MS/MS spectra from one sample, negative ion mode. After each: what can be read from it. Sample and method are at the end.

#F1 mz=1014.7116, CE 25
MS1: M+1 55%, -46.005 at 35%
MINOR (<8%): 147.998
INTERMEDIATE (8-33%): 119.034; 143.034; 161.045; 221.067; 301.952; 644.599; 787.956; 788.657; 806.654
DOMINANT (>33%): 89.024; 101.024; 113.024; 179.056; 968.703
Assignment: Best ion formula, uncertain: C55H100NO15-. Retention time: 11.7 min.

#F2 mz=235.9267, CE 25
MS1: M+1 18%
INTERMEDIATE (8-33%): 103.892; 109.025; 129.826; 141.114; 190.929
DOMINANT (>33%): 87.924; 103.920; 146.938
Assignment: Reads as inorganic or metal-containing ion. Retention time: 11.7 min.

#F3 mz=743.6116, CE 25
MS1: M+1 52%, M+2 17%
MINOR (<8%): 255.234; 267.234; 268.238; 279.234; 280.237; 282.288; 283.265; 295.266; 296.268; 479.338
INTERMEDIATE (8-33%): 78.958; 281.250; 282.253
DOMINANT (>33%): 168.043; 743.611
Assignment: Ion C42H84N2O6P-, likely [M-H]- of C42H85N2O6P; structure open. Retention time: 11.6 min.
Peaks:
743.611 C42H84N2O6P- (precursor)
295.266 C19H35O2-
281.250 C18H33O2-
279.234 C18H31O2-
168.043 C4H11NO4P-

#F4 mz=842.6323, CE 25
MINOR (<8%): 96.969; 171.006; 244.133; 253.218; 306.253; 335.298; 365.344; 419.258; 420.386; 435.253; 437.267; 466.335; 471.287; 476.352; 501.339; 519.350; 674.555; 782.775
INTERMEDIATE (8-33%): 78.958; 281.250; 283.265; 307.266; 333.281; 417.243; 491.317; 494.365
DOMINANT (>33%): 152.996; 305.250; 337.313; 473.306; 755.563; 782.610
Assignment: Tentatively the lipid PC O-38:3 (C46H88NO7P, [M+HCOO]-). The spectrum may be mixed. Retention time: 11.8 min.
Peaks:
782.610 C45H85NO7P- (loss of C2H4O2)
755.563 C43H80O8P- (loss of C4H9NO)
473.306 C25H46O6P-
419.258 C21H40O6P-
417.243 C21H38O6P-
365.344 C24H45O2-
337.313 C22H41O2-
333.281 C22H37O2-
307.266 C20H35O2-
305.250 C20H33O2-
283.265 C18H35O2-
281.250 C18H33O2-
152.996 C3H6O5P-

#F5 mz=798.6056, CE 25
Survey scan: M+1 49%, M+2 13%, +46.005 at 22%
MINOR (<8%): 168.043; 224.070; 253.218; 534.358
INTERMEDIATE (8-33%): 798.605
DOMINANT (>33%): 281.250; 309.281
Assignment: Ion C45H85NO8P-, likely [M-H]- of C45H86NO8P; structure open. Class: Glycerophospholipids. Retention time: 11.7 min.
Ranked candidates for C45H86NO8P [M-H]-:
CCCCCCC=CCCCCCCCCCCCC(=O)OC(COC(=O)CCCCCCCCCC=CCCCCCC)COP(=O)(O)OCCN(C)C 7%
Pe-nme2(20:1(11Z)/18:1(11Z)), CCCCCCC=CCCCCCCCCCC(=O)OC(COC(=O)CCCCCCCCCC=CCCCCCCCC)COP(=O)(O)OCCN(C)C 5%
other 88%
Peaks:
798.605 C45H85NO8P- (precursor)
309.281 C20H37O2-
281.250 C18H33O2-

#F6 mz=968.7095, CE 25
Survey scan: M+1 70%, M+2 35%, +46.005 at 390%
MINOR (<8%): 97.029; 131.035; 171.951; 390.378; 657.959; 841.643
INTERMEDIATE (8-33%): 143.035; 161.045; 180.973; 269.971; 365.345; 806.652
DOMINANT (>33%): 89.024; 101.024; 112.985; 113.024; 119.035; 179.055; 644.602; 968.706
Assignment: Best ion formula, uncertain: C54H98NO13-. This ion alone may not settle the call. Retention time: 11.7 min.

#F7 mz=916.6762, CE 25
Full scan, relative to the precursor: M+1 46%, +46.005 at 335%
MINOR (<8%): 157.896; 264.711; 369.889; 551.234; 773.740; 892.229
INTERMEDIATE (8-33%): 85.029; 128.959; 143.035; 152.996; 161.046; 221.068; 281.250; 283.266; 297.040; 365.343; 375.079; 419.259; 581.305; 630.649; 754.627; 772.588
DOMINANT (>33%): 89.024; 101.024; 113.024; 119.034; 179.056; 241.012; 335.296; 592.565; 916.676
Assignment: The ion is C50H94NO13-. Retention time: 11.6 min.

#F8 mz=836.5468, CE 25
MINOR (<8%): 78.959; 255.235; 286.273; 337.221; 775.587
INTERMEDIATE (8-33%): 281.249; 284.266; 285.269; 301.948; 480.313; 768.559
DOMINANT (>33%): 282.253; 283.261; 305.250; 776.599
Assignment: The ion is C44H80NNaO10P-. This ion alone may not settle the call. The spectrum may be mixed. Retention time: 11.8 min.

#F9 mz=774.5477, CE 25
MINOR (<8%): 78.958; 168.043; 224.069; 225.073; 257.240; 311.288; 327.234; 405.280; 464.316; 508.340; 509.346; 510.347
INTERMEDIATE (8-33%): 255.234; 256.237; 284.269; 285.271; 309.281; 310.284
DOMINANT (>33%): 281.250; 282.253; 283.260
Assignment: Best ion formula, uncertain: C45H77NO7P-. Some main peaks are unassigned, so the spectrum may be mixed. The spectrum may be mixed. Retention time: 11.7 min.

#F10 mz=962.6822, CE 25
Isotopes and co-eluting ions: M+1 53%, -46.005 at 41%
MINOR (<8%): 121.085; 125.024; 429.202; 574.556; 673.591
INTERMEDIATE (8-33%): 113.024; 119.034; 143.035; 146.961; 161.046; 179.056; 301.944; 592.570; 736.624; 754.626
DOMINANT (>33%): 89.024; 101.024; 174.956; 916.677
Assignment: The ion is C51H96NO15-. Retention time: 11.6 min.

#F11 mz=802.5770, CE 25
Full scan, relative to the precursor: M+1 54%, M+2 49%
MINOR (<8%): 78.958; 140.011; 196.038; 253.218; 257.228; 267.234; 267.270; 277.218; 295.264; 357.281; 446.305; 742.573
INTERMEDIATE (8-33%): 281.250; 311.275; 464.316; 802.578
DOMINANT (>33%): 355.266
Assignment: Tentatively the lipid PE O-42:7 (C47H82NO7P, [M-H]-). Retention time: 11.8 min.
Peaks:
802.578 C47H81NO7P- (precursor)
464.316 C23H47NO6P-
446.305 C23H45NO5P-
355.266 C24H35O2-
311.275 C23H35-
281.250 C18H33O2-

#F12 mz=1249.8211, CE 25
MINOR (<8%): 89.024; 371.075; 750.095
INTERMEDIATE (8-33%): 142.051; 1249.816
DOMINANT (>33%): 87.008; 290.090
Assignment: Ion C64H117N2O21-, likely [M-H]- of C64H118N2O21; structure open. Class: Sphingolipids. Retention time: 11.7 min.
Ranked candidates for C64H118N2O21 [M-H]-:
GM3 d18:1/23:0, CCCCCCCCCCCCCC=CC(O)C(COC1OC(CO)C(OC2OC(CO)C(O)C(OC3(C(=O)O)CC(O)C(NC(C)=O)C(C(O)C(O)CO)O3)C2O)C(O)C1O)NC(=O)CCCCCCCCCCCCCCCCCCCCCC 39%
GM3 d20:1/21:0, CCCCCCCCCCCCCCCC=CC(O)C(COC1OC(CO)C(OC2OC(CO)C(O)C(OC3(C(=O)O)CC(O)C(NC(C)=O)C(C(O)C(O)CO)O3)C2O)C(O)C1O)NC(=O)CCCCCCCCCCCCCCCCCCCC 19%
other 42%
Peaks:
1249.816 C64H117N2O21- (precursor)
290.090 C11H16NO8-
142.051 C6H8NO3-
89.024 C3H5O3-
87.008 C3H3O3-

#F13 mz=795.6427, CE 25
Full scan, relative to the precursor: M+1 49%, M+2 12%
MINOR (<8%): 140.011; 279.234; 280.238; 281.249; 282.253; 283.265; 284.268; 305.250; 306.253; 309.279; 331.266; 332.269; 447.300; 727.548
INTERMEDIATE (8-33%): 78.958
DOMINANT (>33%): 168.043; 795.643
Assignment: Probably SM 41:3;O2, C46H89N2O6P, as [M-H]-. Retention time: 11.8 min.
Peaks:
795.643 C46H88N2O6P- (precursor)
331.266 C22H35O2-
305.250 C20H33O2-
283.265 C18H35O2-
168.043 C4H11NO4P-

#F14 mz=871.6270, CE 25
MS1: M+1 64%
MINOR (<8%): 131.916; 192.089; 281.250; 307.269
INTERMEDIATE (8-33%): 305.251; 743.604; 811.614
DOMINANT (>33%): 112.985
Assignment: Best ion formula, uncertain: C48H89NO10P-. The selected precursor is its M+1 isotope peak. Retention time: 11.6 min.

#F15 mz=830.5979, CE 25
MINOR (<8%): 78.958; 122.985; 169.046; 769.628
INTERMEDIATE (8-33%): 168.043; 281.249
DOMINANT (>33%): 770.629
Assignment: Best ion formula, uncertain: C45H85NO10P-. This scan alone may not settle the call. Some main peaks are unassigned, so the spectrum may be mixed. The spectrum may be mixed. Retention time: 11.6 min.

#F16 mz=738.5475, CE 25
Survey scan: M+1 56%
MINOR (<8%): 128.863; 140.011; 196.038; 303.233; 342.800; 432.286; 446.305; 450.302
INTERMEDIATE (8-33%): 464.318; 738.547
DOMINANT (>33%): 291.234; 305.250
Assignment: Ion C42H77NO7P-, likely [M-H]- of C42H78NO7P; structure open. Retention time: 11.9 min.
Peaks:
738.547 C42H77NO7P- (precursor)
305.250 C20H33O2-
291.234 C19H31O2-

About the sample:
Species: Homo sapiens
Mass spectrometer: ABI Sciex 6600 TripleTOF
This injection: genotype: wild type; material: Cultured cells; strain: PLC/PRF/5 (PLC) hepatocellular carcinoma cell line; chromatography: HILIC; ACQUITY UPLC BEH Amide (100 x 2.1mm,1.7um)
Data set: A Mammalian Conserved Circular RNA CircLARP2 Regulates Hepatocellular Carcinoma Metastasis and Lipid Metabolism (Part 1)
